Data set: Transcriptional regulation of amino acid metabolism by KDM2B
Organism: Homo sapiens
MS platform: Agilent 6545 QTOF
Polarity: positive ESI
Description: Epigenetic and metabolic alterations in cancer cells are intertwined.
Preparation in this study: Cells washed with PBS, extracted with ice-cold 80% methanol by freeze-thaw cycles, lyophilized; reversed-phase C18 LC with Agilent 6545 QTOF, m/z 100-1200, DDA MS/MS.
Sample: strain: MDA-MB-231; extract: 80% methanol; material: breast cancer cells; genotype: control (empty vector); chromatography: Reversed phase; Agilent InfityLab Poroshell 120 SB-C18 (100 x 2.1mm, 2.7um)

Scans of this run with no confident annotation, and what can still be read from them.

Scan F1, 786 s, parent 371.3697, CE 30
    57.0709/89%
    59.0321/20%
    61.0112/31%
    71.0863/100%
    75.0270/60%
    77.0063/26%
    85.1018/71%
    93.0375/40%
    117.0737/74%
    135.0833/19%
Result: Small ions: 85.1018 C6H13+, 71.0863 C5H11+.

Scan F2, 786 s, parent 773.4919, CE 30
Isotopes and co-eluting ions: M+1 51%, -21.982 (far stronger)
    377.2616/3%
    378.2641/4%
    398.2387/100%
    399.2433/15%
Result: Best ion formula, uncertain: C42H66N6NaO6+. This ion alone may not settle the call. (p = 0.53).
Assigned peaks: 398.2387 = C16H33N5NaO5+

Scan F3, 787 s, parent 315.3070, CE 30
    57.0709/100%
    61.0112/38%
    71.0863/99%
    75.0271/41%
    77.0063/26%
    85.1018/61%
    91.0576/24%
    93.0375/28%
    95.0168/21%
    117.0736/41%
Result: Small ions: 85.1018 C6H13+, 71.0863 C5H11+.

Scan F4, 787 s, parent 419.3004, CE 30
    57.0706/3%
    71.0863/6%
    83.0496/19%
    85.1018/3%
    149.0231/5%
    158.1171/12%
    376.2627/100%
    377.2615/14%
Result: Small ions: 83.0496 C5H7O+, 71.0863 C5H11+.

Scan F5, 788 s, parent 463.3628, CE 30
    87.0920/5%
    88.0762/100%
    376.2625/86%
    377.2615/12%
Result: Small ions: 88.0762 C4H10NO+, 87.0920 C4H11N2+.

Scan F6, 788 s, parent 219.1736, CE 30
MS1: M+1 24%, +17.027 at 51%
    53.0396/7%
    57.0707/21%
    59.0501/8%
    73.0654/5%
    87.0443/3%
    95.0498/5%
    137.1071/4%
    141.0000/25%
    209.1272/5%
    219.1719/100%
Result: Small ions: 95.0498 C6H7O+, 73.0654 C4H9O+, 57.0707 C4H9+.

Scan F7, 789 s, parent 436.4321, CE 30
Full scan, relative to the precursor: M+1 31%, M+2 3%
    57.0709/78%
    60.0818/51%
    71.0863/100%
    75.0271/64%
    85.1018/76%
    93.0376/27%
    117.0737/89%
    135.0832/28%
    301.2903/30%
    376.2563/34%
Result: Small ions: 85.1018 C6H13+, 71.0863 C5H11+.

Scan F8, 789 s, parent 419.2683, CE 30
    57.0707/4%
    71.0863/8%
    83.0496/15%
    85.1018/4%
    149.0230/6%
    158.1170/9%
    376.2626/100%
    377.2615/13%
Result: Small ions: 83.0496 C5H7O+, 71.0863 C5H11+.

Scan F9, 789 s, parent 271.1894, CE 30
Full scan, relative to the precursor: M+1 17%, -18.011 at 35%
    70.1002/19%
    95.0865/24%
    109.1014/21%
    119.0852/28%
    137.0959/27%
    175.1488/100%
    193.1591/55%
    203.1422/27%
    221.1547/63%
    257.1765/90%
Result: A weak lead: FA 14:2;O2 methyl ester, C15H26O4, [M+H]+. (p = 0.53).
Assigned peaks: 95.0865 = C7H11+; 109.1014 = C8H13+; 119.0852 = C9H11+; 137.0959 = C9H13O+; 175.1488 = C13H19+ loss of C2H8O4; 193.1591 = C13H21O+ loss of C2H6O3; 221.1547 = C14H21O2+ loss of CH6O2; 257.1765 = C14H25O4+ loss of CH2

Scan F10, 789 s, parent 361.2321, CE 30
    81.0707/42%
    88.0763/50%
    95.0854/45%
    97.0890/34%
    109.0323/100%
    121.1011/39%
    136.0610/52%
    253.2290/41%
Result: Best ion formula, uncertain: C17H33N2O6+. This ion alone may not settle the call. (p = 0.68).
Assigned peaks: 81.0707 = C6H9+; 88.0763 = C4H10NO+; 95.0854 = C7H11+; 121.1011 = C9H13+; 136.0610 = C4H10NO4+; 253.2290 = C15H29N2O+

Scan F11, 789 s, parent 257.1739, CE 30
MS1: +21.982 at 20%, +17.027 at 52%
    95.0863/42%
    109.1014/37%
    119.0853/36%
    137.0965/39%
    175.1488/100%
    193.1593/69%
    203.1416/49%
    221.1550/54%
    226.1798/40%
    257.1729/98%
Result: Mass differences fit 2 H2O to 221.1550, CH2O2 + H2O to 193.1593. Small ions: 137.0965 C9H13O+, 109.1014 C8H13+, 95.0863 C7H11+.

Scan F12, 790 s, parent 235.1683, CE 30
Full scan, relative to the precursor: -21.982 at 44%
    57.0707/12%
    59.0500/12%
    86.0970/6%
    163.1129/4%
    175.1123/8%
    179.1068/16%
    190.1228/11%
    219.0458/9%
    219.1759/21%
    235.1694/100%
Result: Mass differences fit C4H8 to 179.1068. Small ions: 163.1129 C11H15O+, 86.0970 C5H12N+, 57.0707 C4H9+. Possible markers: 86.0970 (leucine or isoleucine immonium).

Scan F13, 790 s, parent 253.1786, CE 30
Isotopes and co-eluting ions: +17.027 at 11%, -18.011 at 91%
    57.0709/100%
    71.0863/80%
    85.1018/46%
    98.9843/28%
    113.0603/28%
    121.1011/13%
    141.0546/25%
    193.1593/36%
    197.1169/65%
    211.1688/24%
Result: C15H25O3+; most likely C15H24O3 as [M+H]+. No structure assigned. (p = 0.76).
Assigned peaks: 57.0709 = C4H9+; 71.0863 = C5H11+; 85.1018 = C6H13+; 113.0603 = C6H9O2+; 121.1011 = C9H13+; 141.0546 = C7H9O3+; 193.1593 = C13H21O+ loss of C2H4O2

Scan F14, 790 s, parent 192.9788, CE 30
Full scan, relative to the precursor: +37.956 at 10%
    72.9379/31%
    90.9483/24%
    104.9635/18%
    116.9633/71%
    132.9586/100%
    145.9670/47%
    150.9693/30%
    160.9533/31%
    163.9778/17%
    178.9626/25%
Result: Reads as inorganic or metal-containing ion. (p = 0.80)

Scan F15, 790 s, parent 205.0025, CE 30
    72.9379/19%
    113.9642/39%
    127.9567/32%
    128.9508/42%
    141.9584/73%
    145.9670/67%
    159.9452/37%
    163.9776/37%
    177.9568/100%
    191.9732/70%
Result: Mass differences fit C2H7N to 159.9452.
